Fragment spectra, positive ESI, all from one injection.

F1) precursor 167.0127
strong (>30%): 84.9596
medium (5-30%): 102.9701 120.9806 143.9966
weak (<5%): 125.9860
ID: Likely inorganic or metal-containing ion. Observed at 6.5 min.

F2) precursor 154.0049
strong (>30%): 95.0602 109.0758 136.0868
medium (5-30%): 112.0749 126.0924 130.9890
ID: Unassigned. Observed at 6.5 min.

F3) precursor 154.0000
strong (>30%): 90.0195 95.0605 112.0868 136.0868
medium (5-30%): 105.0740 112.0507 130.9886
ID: Unassigned. Observed at 6.7 min.

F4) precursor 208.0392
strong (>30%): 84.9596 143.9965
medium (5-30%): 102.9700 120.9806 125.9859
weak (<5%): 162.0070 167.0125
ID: Likely calcium adduct ion: CaC7H10N3O2+. Observed at 6.7 min.

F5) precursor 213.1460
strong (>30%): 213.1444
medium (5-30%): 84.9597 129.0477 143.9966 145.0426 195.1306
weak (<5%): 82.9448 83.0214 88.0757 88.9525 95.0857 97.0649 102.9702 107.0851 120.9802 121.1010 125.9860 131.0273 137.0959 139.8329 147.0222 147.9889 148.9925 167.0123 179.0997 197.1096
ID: Best ion formula, uncertain: C10H22NaO3+. Another ion of the same compound would help confirm this. Observed at 6.8 min.

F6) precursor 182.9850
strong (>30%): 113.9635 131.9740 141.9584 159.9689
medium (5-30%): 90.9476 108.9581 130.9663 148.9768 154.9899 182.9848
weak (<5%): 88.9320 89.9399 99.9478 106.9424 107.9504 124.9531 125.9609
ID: Likely iron adduct ion: FeC5H7N2O2+. Observed at 6.8 min.

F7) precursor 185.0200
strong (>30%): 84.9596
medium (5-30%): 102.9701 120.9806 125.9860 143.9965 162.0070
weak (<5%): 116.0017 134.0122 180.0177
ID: Likely inorganic or metal-containing ion. Observed at 6.9 min.

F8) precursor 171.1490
strong (>30%): 88.9525 89.0708 [C3H9N2O+ loss of C6H10] 171.1488 [precursor]
medium (5-30%): 83.0855 [C6H11+ loss of C3H8N2O] 106.9629 124.9735 147.9893
weak (<5%): 97.0074 130.0074 148.0175
ID: Likely formula C9H18N2O ([M+H]+, ion C9H19N2O+). Observed at 7.0 min.

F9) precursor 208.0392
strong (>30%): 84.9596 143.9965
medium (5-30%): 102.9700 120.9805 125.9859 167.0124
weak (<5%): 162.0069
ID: Likely calcium adduct ion: CaC7H10N3O2+. Observed at 7.2 min.

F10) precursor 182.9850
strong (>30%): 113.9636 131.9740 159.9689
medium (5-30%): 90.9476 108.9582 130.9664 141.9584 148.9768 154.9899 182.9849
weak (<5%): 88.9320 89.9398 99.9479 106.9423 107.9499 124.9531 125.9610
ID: Likely iron adduct ion: FeC5H7N2O2+. Observed at 7.2 min.

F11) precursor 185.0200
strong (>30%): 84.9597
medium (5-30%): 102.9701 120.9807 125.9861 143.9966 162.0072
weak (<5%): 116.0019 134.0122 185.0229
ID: Likely inorganic or metal-containing ion. Observed at 7.3 min.

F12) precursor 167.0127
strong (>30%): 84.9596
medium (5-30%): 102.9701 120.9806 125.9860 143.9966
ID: Likely inorganic or metal-containing ion. Observed at 7.4 min.

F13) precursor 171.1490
strong (>30%): 88.9525 89.0708 [C3H9N2O+ loss of C6H10] 171.1489 [precursor]
medium (5-30%): 83.0855 [C6H11+ loss of C3H8N2O] 106.9630 124.9733 147.9893
weak (<5%): 97.0072 120.0233 129.9790 147.9688 148.0181
ID: Likely formula C9H18N2O ([M+H]+, ion C9H19N2O+). Observed at 7.5 min.

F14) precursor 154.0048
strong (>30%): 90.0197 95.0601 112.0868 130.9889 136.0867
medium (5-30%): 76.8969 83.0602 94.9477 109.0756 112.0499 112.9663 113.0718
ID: Unassigned. Observed at 7.6 min.

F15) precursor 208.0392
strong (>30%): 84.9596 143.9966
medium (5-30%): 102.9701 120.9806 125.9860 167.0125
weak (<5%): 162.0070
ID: Likely calcium adduct ion: CaC7H10N3O2+. Observed at 7.7 min.

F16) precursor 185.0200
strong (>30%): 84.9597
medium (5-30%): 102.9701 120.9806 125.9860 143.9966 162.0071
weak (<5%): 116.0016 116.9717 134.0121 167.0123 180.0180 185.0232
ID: Likely inorganic or metal-containing ion. Observed at 7.7 min.

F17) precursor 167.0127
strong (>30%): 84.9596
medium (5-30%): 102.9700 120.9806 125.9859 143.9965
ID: Likely inorganic or metal-containing ion. Observed at 7.9 min.

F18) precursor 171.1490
strong (>30%): 88.9525 89.0708 [C3H9N2O+ loss of C6H10] 171.1489 [precursor]
medium (5-30%): 83.0855 [C6H11+ loss of C3H8N2O] 106.9628
weak (<5%): 97.0073 107.0851 124.9734 129.9789 147.9693 147.9894 148.0174
ID: Likely formula C9H18N2O ([M+H]+, ion C9H19N2O+). Observed at 8.0 min.

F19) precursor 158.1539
strong (>30%): 102.0912 [C5H12NO+ loss of C4H8] 158.1537 [precursor]
weak (<5%): 106.9917 116.1069 125.0023
ID: Likely formula C9H19NO ([M+H]+, ion C9H20NO+). Observed at 8.1 min.
